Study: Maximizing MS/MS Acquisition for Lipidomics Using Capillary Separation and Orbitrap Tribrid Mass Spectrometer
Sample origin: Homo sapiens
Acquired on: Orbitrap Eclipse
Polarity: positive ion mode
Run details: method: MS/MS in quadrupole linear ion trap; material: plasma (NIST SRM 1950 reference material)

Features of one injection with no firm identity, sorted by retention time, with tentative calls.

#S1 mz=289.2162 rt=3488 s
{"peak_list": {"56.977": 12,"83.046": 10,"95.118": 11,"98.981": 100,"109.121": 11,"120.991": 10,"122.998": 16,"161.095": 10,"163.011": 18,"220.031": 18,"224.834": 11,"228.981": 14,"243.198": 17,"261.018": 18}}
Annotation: Ion formula probably C19H29O2+. Some main peaks are unassigned, so the spectrum may be mixed.

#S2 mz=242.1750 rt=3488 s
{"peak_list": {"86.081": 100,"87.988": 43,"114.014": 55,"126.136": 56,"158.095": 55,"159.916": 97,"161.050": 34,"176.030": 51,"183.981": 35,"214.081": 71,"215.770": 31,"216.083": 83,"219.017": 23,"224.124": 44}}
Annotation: Ion formula probably C13H24NO3+. Some main peaks are unassigned, so the spectrum may be mixed.

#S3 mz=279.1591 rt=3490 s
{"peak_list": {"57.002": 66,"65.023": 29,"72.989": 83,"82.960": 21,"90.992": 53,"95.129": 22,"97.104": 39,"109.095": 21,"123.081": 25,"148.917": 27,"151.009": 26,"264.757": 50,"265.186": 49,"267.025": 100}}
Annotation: Ion formula probably C16H23O4+. Some main peaks are unassigned, so the spectrum may be mixed.

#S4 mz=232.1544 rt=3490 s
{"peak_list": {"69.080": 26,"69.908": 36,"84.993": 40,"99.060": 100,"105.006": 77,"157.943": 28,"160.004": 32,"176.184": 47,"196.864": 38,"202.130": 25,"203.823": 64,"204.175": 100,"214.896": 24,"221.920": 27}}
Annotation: Ion formula probably C11H22NO4+.

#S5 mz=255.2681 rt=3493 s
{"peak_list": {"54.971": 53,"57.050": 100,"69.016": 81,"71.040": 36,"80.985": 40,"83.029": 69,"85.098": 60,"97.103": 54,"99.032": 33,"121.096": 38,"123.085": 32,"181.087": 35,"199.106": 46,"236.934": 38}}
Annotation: No confident match or formula.

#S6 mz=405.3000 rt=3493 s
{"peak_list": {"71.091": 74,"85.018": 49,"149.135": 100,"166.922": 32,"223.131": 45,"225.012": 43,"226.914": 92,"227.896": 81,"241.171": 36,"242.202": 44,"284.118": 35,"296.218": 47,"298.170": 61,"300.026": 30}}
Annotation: Ion formula probably C25H41O4+. Some main peaks are unassigned, so the spectrum may be mixed.

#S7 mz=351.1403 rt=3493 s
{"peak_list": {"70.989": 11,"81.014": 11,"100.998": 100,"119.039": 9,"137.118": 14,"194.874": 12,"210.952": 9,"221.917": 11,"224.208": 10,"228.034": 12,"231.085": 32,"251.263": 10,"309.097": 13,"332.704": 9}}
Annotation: No confident match or formula.

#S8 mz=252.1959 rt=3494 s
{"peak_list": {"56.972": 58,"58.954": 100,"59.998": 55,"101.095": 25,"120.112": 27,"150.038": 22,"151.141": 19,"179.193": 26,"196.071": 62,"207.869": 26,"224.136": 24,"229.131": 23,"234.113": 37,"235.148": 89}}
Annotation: Ion formula probably C15H26NO2+.

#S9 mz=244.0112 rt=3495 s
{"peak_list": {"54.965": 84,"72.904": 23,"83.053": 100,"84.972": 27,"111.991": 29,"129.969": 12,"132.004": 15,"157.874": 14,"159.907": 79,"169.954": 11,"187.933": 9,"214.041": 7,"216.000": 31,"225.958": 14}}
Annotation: Likely inorganic or metal-containing ion. Confidence 0.65.

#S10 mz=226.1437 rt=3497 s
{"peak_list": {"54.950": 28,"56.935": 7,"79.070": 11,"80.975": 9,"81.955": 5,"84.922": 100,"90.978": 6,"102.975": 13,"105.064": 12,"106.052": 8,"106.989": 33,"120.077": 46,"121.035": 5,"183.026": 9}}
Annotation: Ion formula probably C12H20NO3+.

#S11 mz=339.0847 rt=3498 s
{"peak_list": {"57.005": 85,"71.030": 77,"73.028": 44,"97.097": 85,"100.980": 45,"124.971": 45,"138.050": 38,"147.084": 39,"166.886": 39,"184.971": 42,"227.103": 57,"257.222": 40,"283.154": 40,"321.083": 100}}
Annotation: Not annotated.

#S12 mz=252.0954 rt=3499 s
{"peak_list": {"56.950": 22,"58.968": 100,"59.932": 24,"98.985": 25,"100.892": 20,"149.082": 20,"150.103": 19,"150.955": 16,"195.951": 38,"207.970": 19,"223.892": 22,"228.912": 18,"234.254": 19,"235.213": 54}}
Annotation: No confident match or formula.

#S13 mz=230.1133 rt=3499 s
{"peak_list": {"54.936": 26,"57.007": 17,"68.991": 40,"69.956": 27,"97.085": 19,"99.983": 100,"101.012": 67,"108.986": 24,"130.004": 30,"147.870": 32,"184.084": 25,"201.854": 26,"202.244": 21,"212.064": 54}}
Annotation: Unassigned.

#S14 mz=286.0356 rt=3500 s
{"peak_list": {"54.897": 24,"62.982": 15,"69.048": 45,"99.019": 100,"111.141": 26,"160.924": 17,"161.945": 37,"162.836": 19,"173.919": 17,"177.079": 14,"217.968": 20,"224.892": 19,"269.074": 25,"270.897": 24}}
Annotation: No confident match or formula.

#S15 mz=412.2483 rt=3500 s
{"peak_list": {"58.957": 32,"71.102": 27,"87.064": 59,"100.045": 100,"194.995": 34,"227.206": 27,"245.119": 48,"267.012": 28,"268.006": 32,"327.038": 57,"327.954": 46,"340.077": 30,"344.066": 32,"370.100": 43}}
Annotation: Ion formula probably C25H34NO4+. Some main peaks are unassigned, so the spectrum may be mixed.

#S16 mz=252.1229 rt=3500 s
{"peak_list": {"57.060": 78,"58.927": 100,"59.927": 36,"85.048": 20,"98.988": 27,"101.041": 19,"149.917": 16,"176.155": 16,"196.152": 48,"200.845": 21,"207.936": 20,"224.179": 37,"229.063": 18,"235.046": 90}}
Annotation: Ion formula probably C13H18NO4+. Some main peaks are unassigned, so the spectrum may be mixed.

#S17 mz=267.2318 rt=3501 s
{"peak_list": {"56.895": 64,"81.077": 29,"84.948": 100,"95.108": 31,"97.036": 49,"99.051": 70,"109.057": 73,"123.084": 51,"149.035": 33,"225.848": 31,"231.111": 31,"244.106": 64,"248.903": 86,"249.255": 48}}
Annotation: Ion formula probably C17H31O2+. Some main peaks are unassigned, so the spectrum may be mixed.

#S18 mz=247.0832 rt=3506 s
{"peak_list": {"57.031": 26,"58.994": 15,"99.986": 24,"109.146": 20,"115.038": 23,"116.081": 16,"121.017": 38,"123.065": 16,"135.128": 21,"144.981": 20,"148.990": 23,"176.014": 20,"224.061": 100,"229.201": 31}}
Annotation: Unknown.

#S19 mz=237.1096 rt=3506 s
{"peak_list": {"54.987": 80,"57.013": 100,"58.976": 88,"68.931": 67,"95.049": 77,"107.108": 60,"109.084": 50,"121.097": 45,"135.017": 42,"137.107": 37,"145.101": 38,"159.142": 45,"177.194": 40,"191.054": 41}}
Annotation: No confident match or formula.

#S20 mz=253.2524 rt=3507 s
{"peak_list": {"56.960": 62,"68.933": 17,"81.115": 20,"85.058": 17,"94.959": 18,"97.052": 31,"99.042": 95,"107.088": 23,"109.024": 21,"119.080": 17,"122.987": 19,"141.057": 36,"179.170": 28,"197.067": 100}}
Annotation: No annotation.

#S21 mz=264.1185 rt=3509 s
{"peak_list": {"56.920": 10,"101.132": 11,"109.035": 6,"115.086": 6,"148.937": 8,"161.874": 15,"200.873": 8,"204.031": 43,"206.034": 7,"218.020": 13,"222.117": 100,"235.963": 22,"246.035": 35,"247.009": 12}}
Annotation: No confident match or formula.

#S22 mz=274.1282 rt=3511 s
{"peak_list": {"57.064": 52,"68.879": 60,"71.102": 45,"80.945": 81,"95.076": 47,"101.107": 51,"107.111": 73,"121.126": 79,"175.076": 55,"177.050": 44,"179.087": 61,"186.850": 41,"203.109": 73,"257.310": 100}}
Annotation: Not annotated.

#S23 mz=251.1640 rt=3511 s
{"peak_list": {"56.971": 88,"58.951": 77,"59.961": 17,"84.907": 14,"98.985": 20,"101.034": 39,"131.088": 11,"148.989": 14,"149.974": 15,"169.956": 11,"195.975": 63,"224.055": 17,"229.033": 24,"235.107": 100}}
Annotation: Ion formula probably C15H23O3+. Some main peaks are unassigned, so the spectrum may be mixed.

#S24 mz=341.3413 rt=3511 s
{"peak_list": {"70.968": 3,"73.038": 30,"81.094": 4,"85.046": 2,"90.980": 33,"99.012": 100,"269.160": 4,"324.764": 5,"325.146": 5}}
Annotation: Ion formula probably C22H45O2+. Some main peaks are unassigned, so the spectrum may be mixed.

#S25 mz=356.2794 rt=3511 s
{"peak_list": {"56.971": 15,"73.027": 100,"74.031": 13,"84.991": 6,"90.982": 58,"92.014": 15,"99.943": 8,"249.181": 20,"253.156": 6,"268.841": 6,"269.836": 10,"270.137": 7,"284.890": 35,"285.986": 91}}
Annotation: Ion formula probably C20H38NO4+. Some main peaks are unassigned, so the spectrum may be mixed.

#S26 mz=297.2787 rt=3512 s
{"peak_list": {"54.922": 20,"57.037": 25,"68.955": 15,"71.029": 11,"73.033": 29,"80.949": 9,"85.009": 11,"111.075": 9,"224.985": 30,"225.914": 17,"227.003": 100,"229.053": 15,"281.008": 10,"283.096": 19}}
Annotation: Ion formula probably C19H37O2+. Some main peaks are unassigned, so the spectrum may be mixed.

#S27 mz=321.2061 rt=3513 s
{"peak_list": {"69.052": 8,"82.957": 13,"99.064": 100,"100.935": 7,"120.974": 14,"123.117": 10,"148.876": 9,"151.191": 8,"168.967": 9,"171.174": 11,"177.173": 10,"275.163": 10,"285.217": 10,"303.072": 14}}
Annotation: Ion formula probably C19H29O4+.

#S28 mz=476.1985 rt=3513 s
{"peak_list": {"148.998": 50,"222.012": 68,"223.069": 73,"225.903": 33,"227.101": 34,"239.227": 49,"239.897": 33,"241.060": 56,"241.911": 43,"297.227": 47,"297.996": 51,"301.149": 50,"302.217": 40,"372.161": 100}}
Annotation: Unknown.

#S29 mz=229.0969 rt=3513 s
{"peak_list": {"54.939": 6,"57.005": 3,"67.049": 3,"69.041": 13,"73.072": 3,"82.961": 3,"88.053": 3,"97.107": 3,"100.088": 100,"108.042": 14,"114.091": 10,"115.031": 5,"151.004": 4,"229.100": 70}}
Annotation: Formula candidates: C13H13N2O2+ (31% of fragment height).
